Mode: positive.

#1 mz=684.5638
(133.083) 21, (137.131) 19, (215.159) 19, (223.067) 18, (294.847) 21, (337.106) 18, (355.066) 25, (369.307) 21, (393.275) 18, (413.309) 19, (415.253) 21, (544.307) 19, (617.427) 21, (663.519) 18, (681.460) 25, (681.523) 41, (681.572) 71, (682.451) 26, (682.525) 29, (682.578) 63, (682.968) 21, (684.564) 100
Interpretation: Tentative composition C36H78NO10+. Another ion of the same compound would help confirm this. Much of the strong signal is not assigned to this ion. Retention time: 6.0 min.

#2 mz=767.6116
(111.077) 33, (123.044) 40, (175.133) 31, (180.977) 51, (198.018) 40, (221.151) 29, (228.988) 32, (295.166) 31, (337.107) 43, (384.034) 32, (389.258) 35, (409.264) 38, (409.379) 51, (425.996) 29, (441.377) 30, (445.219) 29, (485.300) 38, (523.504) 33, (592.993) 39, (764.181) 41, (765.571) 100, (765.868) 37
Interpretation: Tentative composition C44H83N2O8+. Another ion of the same compound would help confirm this. Retention time: 6.6 min.

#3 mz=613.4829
(95.083) 4, (137.110) 2, (149.131) 3, (171.102) 2, (189.096) 2, (189.164) 2, (191.063) 2, (191.178) 2, (205.193) 10 = C15H25+, (282.150) 2, (359.205) 2, (405.357) 4 = C23H49O5+, (423.310) 3, (423.364) 100 = C30H47O+, (424.299) 2, (424.365) 24, (425.379) 10 = C30H49O+, (425.440) 2, (426.377) 3, (611.445) 2, (611.486) 4, (611.920) 2
Interpretation: Tentative composition C39H65O5+. Confidence 0.57. Retention time: 6.2 min.

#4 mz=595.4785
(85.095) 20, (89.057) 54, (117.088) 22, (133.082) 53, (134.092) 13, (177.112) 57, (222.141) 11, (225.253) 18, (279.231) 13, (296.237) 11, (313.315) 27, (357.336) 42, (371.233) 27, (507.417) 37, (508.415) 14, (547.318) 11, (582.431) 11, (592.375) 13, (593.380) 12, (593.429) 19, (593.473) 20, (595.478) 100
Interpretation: Tentative composition C32H67O9+. A better scan would help confirm this. Much of the strong signal is not assigned to this ion. Retention time: 5.7 min.

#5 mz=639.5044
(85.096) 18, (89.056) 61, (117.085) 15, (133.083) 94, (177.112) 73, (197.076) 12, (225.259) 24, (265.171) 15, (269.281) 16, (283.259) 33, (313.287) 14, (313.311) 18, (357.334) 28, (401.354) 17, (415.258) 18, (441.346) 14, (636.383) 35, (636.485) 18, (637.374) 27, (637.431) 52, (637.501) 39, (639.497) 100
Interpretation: Tentative composition C34H71O10+. Retention time: 5.7 min.

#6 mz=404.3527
(81.049) 2, (81.068) 4 = C6H9+, (97.096) 2, (119.082) 2, (128.107) 3 = C7H14NO+, (163.072) 3, (167.057) 2, (168.138) 2 = C10H18NO+, (196.166) 3, (229.195) 2 = C17H25+, (247.203) 2 = C17H27O+, (291.269) 4 = C20H35O+, (292.270) 7, (314.284) 7 = C22H36N+ loss of C4H10O2, (315.282) 2, (332.296) 26 = C22H38NO+ loss of C4H8O, (333.299) 4, (384.332) 8, (385.332) 2, (386.345) 7, (402.343) 9, (404.352) 100 = precursor
Interpretation: Tentative composition C26H46NO2+. Confidence 0.54. Retention time: 5.8 min.
Possible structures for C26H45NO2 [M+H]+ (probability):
CC(CCC(=O)N(C)C)C1CCC2C3CCC4CC(O)CCC4(C)C3CCC12C, p=0.12
CC(O)(C1CCCCN1)C1CCC2C3CCC4CC(O)CCC4(C)C3CCC21C, p=0.08
CNC(=O)CCC(C)C1CCC2C3CCC4CC(C)CCC4(C)C3CC(O)C12C, p=0.07
other, p=0.73

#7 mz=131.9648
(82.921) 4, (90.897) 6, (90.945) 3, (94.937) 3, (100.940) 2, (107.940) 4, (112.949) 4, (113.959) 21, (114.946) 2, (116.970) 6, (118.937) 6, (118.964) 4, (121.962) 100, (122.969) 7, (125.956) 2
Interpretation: Likely inorganic or metal-containing ion. Confidence 0.80. Retention time: 7.5 min.

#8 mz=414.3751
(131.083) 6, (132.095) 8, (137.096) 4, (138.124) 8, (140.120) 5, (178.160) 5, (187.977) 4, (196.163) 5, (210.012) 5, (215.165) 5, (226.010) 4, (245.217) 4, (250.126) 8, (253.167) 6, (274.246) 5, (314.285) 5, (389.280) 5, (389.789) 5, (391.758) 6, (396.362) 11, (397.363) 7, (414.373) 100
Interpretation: Tentative composition C28H48NO+. A better scan would help confirm this. Retention time: 6.7 min.

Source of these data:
Source: Homo sapiens
Mass spectrometer: maXis
Clinical group: healthy
Material: skin
Dataset: DrugMetabolism
Accession: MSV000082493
